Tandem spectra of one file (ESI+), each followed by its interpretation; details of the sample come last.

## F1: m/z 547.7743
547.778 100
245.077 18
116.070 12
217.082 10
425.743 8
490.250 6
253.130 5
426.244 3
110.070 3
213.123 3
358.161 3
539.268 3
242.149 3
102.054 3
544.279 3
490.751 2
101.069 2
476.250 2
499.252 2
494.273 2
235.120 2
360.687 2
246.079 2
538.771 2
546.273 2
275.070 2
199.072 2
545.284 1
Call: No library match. No formula scored well. Small ions: 116.070 C5H10NO2+, 102.054 C4H8NO2+, 101.069 C4H9N2O+. RT = 245 s

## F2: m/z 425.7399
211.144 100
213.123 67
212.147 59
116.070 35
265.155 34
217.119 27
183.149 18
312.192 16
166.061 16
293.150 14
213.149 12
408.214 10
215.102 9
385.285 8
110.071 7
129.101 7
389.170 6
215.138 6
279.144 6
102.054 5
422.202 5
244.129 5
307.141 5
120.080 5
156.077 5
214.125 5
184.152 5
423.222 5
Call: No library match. No formula scored well. Small ions: 116.070 C5H10NO2+, 102.054 C4H8NO2+. RT = 247 s

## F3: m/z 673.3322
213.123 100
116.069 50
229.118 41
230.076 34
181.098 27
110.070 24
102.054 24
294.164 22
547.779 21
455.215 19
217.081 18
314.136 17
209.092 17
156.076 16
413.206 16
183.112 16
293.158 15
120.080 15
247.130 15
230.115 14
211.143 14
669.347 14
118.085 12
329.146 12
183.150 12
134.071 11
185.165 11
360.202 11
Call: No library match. No formula scored well. Small ions: 118.085 C5H12NO2+, 116.069 C5H10NO2+, 102.054 C4H8NO2+. RT = 248 s

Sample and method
Organism: Photorhabdus or Xenorhabdus
MS platform: impact
Preparation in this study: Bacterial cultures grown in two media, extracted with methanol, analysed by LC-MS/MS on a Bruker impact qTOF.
Extract: methanol
Method: Bruker impact qTOF LC-MS/MS
Material: bacterial culture extract
Data set: PhotoXeno Thai screen
Tags: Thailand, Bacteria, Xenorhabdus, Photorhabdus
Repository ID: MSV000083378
